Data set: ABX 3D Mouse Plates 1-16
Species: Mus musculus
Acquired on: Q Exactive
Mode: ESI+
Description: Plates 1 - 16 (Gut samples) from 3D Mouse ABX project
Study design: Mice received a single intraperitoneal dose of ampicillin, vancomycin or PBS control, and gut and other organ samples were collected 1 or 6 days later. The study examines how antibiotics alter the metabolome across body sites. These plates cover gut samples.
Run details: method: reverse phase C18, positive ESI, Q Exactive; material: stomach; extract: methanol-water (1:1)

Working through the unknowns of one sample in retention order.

{"title": "F1", "prec_mz": 194.1176, "precursor_charge": "1+", "rt_s": 2, "data": [[58.066, 17, "C3H8N+"], [135.044, 69, "C8H7O2+"], [194.118, 100, "C11H16NO2+ precursor"]]}
Interpretation: Tentatively (4-carboxyphenyl)methyl-trimethylazanium, C[N+](C)(C)Cc1ccc(C(=O)O)cc1 (C11H16NO2, [M]+).
Chance of each structure for C11H16NO2 [M]+: (4-carboxyphenyl)methyl-trimethylazanium, C[N+](C)(C)Cc1ccc(C(=O)O)cc1 (58%); (3-carboxyphenyl)methyl-trimethylazanium, C[N+](C)(C)Cc1cccc(C(=O)O)c1 (6%); something else (36%)

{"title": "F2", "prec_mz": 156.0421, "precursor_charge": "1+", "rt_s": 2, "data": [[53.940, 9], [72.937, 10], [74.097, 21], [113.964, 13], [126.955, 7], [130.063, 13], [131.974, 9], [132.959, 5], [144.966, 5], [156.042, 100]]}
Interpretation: Reads as inorganic or metal-containing ion. This scan alone may not settle the call.

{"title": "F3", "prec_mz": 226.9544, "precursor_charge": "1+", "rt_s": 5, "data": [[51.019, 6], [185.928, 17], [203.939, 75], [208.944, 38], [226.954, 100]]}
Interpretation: Reads as inorganic or metal-containing ion.

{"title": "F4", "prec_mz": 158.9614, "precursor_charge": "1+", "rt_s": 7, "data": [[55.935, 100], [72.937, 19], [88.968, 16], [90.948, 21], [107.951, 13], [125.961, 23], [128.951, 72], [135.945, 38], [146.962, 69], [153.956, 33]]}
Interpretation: Reads as inorganic or metal-containing ion.

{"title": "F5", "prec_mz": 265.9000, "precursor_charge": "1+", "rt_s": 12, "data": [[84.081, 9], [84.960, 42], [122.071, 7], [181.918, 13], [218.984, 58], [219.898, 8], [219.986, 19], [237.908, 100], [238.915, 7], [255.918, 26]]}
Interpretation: Reads as inorganic or metal-containing ion.

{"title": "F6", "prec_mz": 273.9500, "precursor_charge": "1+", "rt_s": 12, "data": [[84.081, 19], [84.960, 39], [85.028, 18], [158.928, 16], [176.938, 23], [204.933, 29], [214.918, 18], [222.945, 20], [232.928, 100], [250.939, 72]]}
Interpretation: Reads as inorganic or metal-containing ion.

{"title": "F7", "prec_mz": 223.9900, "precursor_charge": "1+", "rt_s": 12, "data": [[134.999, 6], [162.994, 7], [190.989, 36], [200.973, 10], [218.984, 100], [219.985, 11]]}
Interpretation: Reads as metal adduct ion.

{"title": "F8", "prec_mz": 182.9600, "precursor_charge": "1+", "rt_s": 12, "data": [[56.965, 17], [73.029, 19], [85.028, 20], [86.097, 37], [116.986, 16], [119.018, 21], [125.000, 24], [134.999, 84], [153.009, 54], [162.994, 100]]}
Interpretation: Formula: undetermined. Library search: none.

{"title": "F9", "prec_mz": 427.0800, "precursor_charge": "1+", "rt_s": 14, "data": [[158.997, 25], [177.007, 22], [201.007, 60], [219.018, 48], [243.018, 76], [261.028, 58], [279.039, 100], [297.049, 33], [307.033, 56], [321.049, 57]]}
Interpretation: Formula: undetermined. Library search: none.

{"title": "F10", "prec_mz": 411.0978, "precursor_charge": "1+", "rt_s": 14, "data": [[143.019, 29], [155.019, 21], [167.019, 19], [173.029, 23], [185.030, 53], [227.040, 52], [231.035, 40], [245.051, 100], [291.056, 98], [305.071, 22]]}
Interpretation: Neutral losses: C6H12O6 to 231.035. Formula: undetermined. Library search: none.

{"title": "F11", "prec_mz": 296.0651, "precursor_charge": "1+", "rt_s": 15, "data": [[86.097, 17, "C5H12N+"], [104.107, 100, "C5H14NO+ choline"], [236.993, 29, "C5H11KO6P+ from *CCOP(=O)([O-])OCC(O)CO"], [296.066, 27, "C8H20KNO6P+ precursor"]]}
Interpretation: [M+K]+ of C8H20NO6P, probably Glycero-3-phosphocholine, C[N+](C)(C)CCOP(=O)([O-])OCC(O)CO. Class: Glycerophospholipids.
Chance of each structure for C8H20NO6P [M+K]+: Glycero-3-phosphocholine, C[N+](C)(C)CCOP(=O)([O-])OCC(O)CO (87%); something else (13%)

{"title": "F12", "prec_mz": 280.0912, "precursor_charge": "1+", "rt_s": 16, "data": [[85.028, 7, "C4H5O2+"], [86.096, 16, "C5H12N+"], [104.107, 74, "C5H14NO+ choline"], [158.996, 5], [170.034, 5], [191.039, 12], [200.044, 11], [219.018, 6], [221.019, 100, "C5H11NaO6P+ from *CCOP(=O)([O-])OCC(O)CO"], [280.092, 34, "C8H20NNaO6P+ precursor"]]}
Interpretation: [M+Na]+ of C8H20NO6P, probably Glycero-3-phosphocholine, C[N+](C)(C)CCOP(=O)([O-])OCC(O)CO.
Chance of each structure for C8H20NO6P [M+Na]+: Glycero-3-phosphocholine, C[N+](C)(C)CCOP(=O)([O-])OCC(O)CO (77%); beta-glycerylphosphocholine, C[N+](C)(C)CCOP(=O)([O-])OC(CO)CO (6%); something else (17%)

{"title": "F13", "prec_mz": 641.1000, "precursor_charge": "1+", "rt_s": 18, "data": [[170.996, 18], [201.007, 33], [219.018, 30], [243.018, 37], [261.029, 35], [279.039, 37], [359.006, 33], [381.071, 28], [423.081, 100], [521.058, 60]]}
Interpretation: Formula: undetermined. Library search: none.

{"title": "F14", "prec_mz": 338.1812, "precursor_charge": "1+", "rt_s": 19, "data": [[60.056, 18], [70.065, 57, "C4H8N+"], [112.087, 15, "C5H10N3+"], [116.071, 8, "C5H10NO2+"], [136.076, 32, "C8H10NO+"], [158.092, 11, "C6H12N3O2+"], [175.119, 55, "C6H15N4O2+"], [206.092, 8, "C10H12N3O2+"], [321.155, 20, "C15H21N4O4+"], [338.182, 100, "C15H24N5O4+ precursor"]]}
Interpretation: [M+H]+ of C15H23N5O4; probably Kyotorphin, N=C(N)NCCCC(NC(=O)C(N)Cc1ccc(O)cc1)C(=O)O or a near isomer.
Chance of each structure for C15H23N5O4 [M+H]+: Kyotorphin, N=C(N)NCCCC(NC(=O)C(N)Cc1ccc(O)cc1)C(=O)O (80%); something else (20%)

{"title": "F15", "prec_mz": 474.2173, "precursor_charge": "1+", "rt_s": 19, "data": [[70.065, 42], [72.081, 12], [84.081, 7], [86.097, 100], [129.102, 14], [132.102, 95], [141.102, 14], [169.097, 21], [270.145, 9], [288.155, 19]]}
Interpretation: Fragments with one fitting formula: 169.097 C8H13N2O2+, 141.102 C7H13N2O+, 132.102 C6H14NO2+, 129.102 C6H13N2O+, 86.097 C5H12N+, 84.081 C5H10N+, 72.081 C4H10N+, 70.065 C4H8N+. Formula: undetermined. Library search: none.

{"title": "F16", "prec_mz": 389.2497, "precursor_charge": "1+", "rt_s": 20, "data": [[70.065, 29, "C4H8N+"], [72.081, 15, "C4H10N+"], [84.081, 23, "C5H10N+"], [86.097, 100, "C5H12N+"], [129.102, 31, "C6H13N2O+"], [131.118, 16, "C6H15N2O+"], [147.076, 16, "C5H11N2O3+"], [175.119, 16, "C6H15N4O2+"], [276.167, 56, "C10H22N5O4+"], [389.251, 87, "C16H33N6O5+ precursor"]]}
Interpretation: Ion formula probably C16H33N6O5+.

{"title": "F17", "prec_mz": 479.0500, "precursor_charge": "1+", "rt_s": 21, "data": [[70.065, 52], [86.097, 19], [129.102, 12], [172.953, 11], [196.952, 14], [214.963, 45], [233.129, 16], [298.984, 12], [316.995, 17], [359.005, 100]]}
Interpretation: Reads as inorganic or metal-containing ion. This scan alone may not settle the call.

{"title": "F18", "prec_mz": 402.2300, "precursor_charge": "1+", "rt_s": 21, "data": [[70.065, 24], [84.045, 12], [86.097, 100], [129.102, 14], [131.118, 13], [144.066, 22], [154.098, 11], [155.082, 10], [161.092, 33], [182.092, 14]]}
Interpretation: Fragments with one fitting formula: 161.092 C6H13N2O3+, 155.082 C7H11N2O2+, 154.098 C7H12N3O+, 144.066 C6H10NO3+, 131.118 C6H15N2O+, 129.102 C6H13N2O+, 86.097 C5H12N+, 84.045 C4H6NO+, 70.065 C4H8N+. Formula: undetermined. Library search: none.

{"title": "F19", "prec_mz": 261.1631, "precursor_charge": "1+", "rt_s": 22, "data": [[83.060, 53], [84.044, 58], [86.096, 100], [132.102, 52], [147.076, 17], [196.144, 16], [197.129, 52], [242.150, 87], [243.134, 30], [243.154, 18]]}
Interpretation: Fragments with one fitting formula: 132.102 C6H14NO2+, 86.096 C5H12N+, 84.044 C4H6NO+, 83.060 C4H7N2+. Formula: undetermined. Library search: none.

{"title": "F20", "prec_mz": 249.1263, "precursor_charge": "1+", "rt_s": 23, "data": [[55.055, 5, "C4H7+"], [56.050, 12, "C3H6N+"], [72.081, 100, "C4H10N+"], [74.060, 5, "C3H8NO+"], [85.028, 4, "C4H5O2+"], [104.053, 31, "C4H10NS+"], [133.032, 5, "C5H9O2S+"], [150.058, 23, "C5H12NO2S+"], [249.128, 5, "C10H21N2O3S+ precursor"]]}
Interpretation: Tentatively met-val, CSCCC(N)C(=O)NC(C(=O)O)C(C)C or a related isomer (C10H20N2O3S, [M+H]+). Class: Carboxylic acids and derivatives.
Chance of each structure for C10H20N2O3S [M+H]+: met-val, CSCCC(N)C(=O)NC(C(=O)O)C(C)C (11%); CSCCC(NC(=O)C(N)C(C)C)C(=O)O (5%); something else (84%)

{"title": "F21", "prec_mz": 388.2186, "precursor_charge": "1+", "rt_s": 23, "data": [[70.065, 27, "C4H8N+"], [83.061, 20, "C4H7N2+"], [84.045, 54, "C4H6NO+"], [86.097, 100, "C5H12N+"], [128.082, 24, "C5H10N3O+"], [129.066, 45, "C5H9N2O2+"], [186.087, 24, "C7H12N3O3+"], [239.114, 19, "C10H15N4O3+"], [240.098, 43, "C10H14N3O4+"], [370.208, 27, "C16H28N5O5+"]]}
Interpretation: Tentatively Gln-Gln-Leu, CC(C)CC(NC(=O)C(CCC(N)=O)NC(=O)C(N)CCC(N)=O)C(=O)O or a related isomer (C16H29N5O6, [M+H]+). Class: Polypeptides.
Chance of each structure for C16H29N5O6 [M+H]+: Gln-Gln-Leu, CC(C)CC(NC(=O)C(CCC(N)=O)NC(=O)C(N)CCC(N)=O)C(=O)O (43%); Gln-Gln-Ile, CCC(C)C(NC(=O)C(CCC(N)=O)NC(=O)C(N)CCC(N)=O)C(=O)O (10%); something else (47%)

{"title": "F22", "prec_mz": 485.2714, "precursor_charge": "1+", "rt_s": 23, "data": [[70.065, 97, "C4H8N+"], [72.081, 7, "C4H10N+"], [86.097, 47, "C5H12N+"], [102.091, 13, "C5H12NO+"], [141.102, 35, "C7H13N2O+"], [161.092, 8, "C6H13N2O3+"], [169.097, 51, "C8H13N2O2+"], [211.108, 8, "C10H15N2O3+"], [228.135, 18, "C10H18N3O3+"], [258.145, 100, "C11H20N3O4+"]]}
Interpretation: Likely formula C21H36N6O7 ([M+H]+, ion C21H37N6O7+). Class: Polypeptides.

{"title": "F23", "prec_mz": 515.2825, "precursor_charge": "1+", "rt_s": 23, "data": [[70.065, 91, "C4H8N+"], [84.044, 30, "C4H6NO+"], [86.097, 100, "C5H12N+"], [87.055, 31, "C3H7N2O+"], [101.071, 26, "C4H9N2O+"], [141.102, 42, "C7H13N2O+"], [147.076, 29, "C5H11N2O3+"], [169.097, 77, "C8H13N2O2+"], [187.108, 90, "C8H15N2O3+"], [344.086, 26]]}
Interpretation: Likely formula C22H38N6O8 ([M+H]+, ion C22H39N6O8+).

{"title": "F24", "prec_mz": 501.2700, "precursor_charge": "1+", "rt_s": 23, "data": [[70.065, 88, "C4H8N+"], [86.097, 55, "C5H12N+"], [129.102, 19, "C6H13N2O+"], [169.097, 24, "C8H13N2O2+"], [185.092, 21, "C8H13N2O3+"], [187.108, 100, "C8H15N2O3+"], [228.135, 19, "C10H18N3O3+"], [256.130, 15, "C11H18N3O4+"], [274.141, 22, "C11H20N3O5+"], [286.176, 26, "C13H24N3O4+"]]}
Interpretation: Ion formula probably C26H37N4O6+. This spectrum alone may not be enough to confirm it.
Chance of each structure for C26H36N4O6 [M+H]+: CCC(C)C(NC(=O)C1CCCN1C(=O)C(Cc1ccccc1)NC(=O)C1CCCN1C=O)C(=O)O (in silico) (9%); CC(C)CC(NC(=O)C1CCCN1C(=O)C(Cc1ccccc1)NC(=O)C1CCCN1C=O)C(=O)O (in silico) (4%); something else (87%)

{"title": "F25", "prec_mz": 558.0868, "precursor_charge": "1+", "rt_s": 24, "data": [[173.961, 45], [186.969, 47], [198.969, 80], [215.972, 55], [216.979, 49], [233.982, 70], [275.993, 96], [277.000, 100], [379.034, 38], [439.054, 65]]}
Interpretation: Neutral losses: C12H20O10 to 233.982. Formula: undetermined. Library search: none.

{"title": "F26", "prec_mz": 459.2600, "precursor_charge": "1+", "rt_s": 26, "data": [[70.066, 50, "C4H8N+"], [86.097, 100, "C5H12N+"], [89.071, 67, "C3H9N2O+"], [101.071, 54, "C4H9N2O+"], [183.077, 47, "C8H11N2O3+"], [186.088, 85, "C7H12N3O3+"], [200.103, 61, "C8H14N3O3+"], [242.150, 95, "C11H20N3O3+"], [243.134, 72, "C11H19N2O4+"], [260.160, 42, "C11H22N3O4+"]]}
Interpretation: Ion formula probably C24H35N4O5+. This spectrum alone may not be enough to confirm it.
Chance of each structure for C24H34N4O5 [M+H]+: CC(C)C(N)C(=O)N1CCCC1C(=O)N1CCCC1C(=O)NC(Cc1ccccc1)C(=O)O (in silico) (14%); something else (86%)

{"title": "F27", "prec_mz": 313.1208, "precursor_charge": "1+", "rt_s": 26, "data": [[56.050, 37, "C3H6N+"], [61.011, 10, "C2H5S+"], [70.065, 11, "C4H8N+"], [72.081, 10, "C4H10N+"], [84.081, 8, "C5H10N+"], [86.097, 11, "C5H12N+"], [104.053, 94, "C4H10NS+"], [136.076, 100, "C8H10NO+"], [165.054, 7, "C9H9O3+"], [182.081, 16, "C9H12NO3+"]]}
Interpretation: [M+H]+ of C14H20N2O4S; probably Methionyl-tyrosine, CSCCC(N)C(=O)NC(Cc1ccc(O)cc1)C(=O)O or a near isomer. Class: Carboxylic acids and derivatives.
Chance of each structure for C14H20N2O4S [M+H]+: Methionyl-tyrosine, CSCCC(N)C(=O)NC(Cc1ccc(O)cc1)C(=O)O (74%); Tyr-Met, CSCCC(NC(=O)C(N)Cc1ccc(O)cc1)C(=O)O (3%); something else (23%)

{"title": "F28", "prec_mz": 294.1440, "precursor_charge": "1+", "rt_s": 27, "data": [[83.061, 50, "C4H7N2+"], [84.045, 39, "C4H6NO+"], [84.081, 16, "C5H10N+"], [86.097, 24, "C5H12N+"], [101.071, 10, "C4H9N2O+"], [120.081, 100, "C8H10N+"], [166.086, 54, "C9H12NO2+"], [231.113, 35, "C13H15N2O2+"], [276.134, 65, "C14H18N3O3+"], [277.116, 21]]}
Interpretation: Tentatively Gln-Phe, NC(=O)CCC(N)C(=O)NC(Cc1ccccc1)C(=O)O or a related isomer (C14H19N3O4, [M+H]+). Class: Carboxylic acids and derivatives.
Chance of each structure for C14H19N3O4 [M+H]+: Gln-Phe, NC(=O)CCC(N)C(=O)NC(Cc1ccccc1)C(=O)O (68%); something else (32%)

{"title": "F29", "prec_mz": 231.1702, "precursor_charge": "1+", "rt_s": 28, "data": [[72.081, 29, "C4H10N+"], [85.029, 29, "C4H5O2+"], [86.096, 100, "C5H12N+"], [173.081, 4], [231.171, 4, "C11H23N2O3+ precursor"]]}
Interpretation: Tentatively H-Ile-Val-OH, CCC(C)C(N)C(=O)NC(C(=O)O)C(C)C or a related isomer (C11H22N2O3, [M+H]+). Class: Carboxylic acids and derivatives.
Chance of each structure for C11H22N2O3 [M+H]+: H-Ile-Val-OH, CCC(C)C(N)C(=O)NC(C(=O)O)C(C)C (50%); Leucylvaline, CC(C)CC(N)C(=O)NC(C(=O)O)C(C)C (6%); something else (44%)

{"title": "F30", "prec_mz": 316.1264, "precursor_charge": "1+", "rt_s": 29, "data": [[70.066, 16, "C4H8N+"], [72.081, 9, "C4H10N+"], [84.045, 7, "C4H6NO+"], [84.081, 14, "C5H10N+"], [86.097, 27, "C5H12N+"], [129.102, 15, "C6H13N2O+"], [151.048, 34, "C5H8N2NaO2+"], [152.032, 23, "C5H7NNaO3+"], [169.058, 47, "C5H10N2NaO3+"], [316.127, 100, "C14H19N3NaO4+ precursor"]]}
Interpretation: [M+Na]+ of C14H19N3O4; probably Phe-Gln, NC(=O)CCC(NC(=O)C(N)Cc1ccccc1)C(=O)O or a near isomer. Class: Carboxylic acids and derivatives.
Chance of each structure for C14H19N3O4 [M+Na]+: Phe-Gln, NC(=O)CCC(NC(=O)C(N)Cc1ccccc1)C(=O)O (89%); something else (11%)

{"title": "F31", "prec_mz": 444.2455, "precursor_charge": "1+", "rt_s": 29, "data": [[70.065, 100, "C4H8N+"], [72.081, 16, "C4H10N+"], [84.081, 13, "C5H10N+"], [86.096, 37, "C5H12N+"], [115.087, 27, "C5H11N2O+"], [129.102, 16, "C6H13N2O+"], [152.057, 26, "C5H6N5O+"], [203.103, 12, "C8H15N2O4+"], [226.118, 23, "C10H16N3O3+"], [444.244, 10, "C19H34N5O7+ precursor"]]}
Interpretation: Likely formula C19H33N5O7 ([M+H]+, ion C19H34N5O7+).

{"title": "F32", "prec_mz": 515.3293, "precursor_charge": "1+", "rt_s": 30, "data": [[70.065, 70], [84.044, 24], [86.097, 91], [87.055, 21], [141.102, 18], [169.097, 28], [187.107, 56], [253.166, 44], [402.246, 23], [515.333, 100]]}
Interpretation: Fragments with one fitting formula: 169.097 C8H13N2O2+, 141.102 C7H13N2O+, 87.055 C3H7N2O+, 86.097 C5H12N+, 84.044 C4H6NO+, 70.065 C4H8N+. Formula: undetermined. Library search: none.

{"title": "F33", "prec_mz": 472.2760, "precursor_charge": "1+", "rt_s": 30, "data": [[70.065, 100, "C4H8N+"], [72.081, 37, "C4H10N+"], [86.097, 32, "C5H12N+"], [157.134, 10, "C8H17N2O+"], [169.134, 67, "C9H17N2O+"], [175.119, 13, "C6H15N4O2+"], [187.107, 6, "C8H15N2O3+"], [189.124, 5, "C8H17N2O3+"], [197.128, 49, "C10H17N2O2+"], [286.176, 62, "C13H24N3O4+"]]}
Interpretation: Likely formula C21H37N5O7 ([M+H]+, ion C21H38N5O7+). Class: Polypeptides.

{"title": "F34", "prec_mz": 333.1055, "precursor_charge": "1+", "rt_s": 30, "data": [[70.065, 20, "C4H8N+"], [72.081, 36, "C4H10N+"], [84.081, 33, "C5H10N+"], [86.097, 100, "C5H12N+"], [129.102, 15, "C6H13N2O+"], [130.065, 16, "C9H8N+"], [159.092, 25, "C10H11N2+"], [170.043, 65, "C5H9NNaO4+"], [185.165, 35], [333.106, 50, "C14H18N2NaO6+ precursor"]]}
Interpretation: Likely formula C14H18N2O6 ([M+Na]+, ion C14H18N2NaO6+).
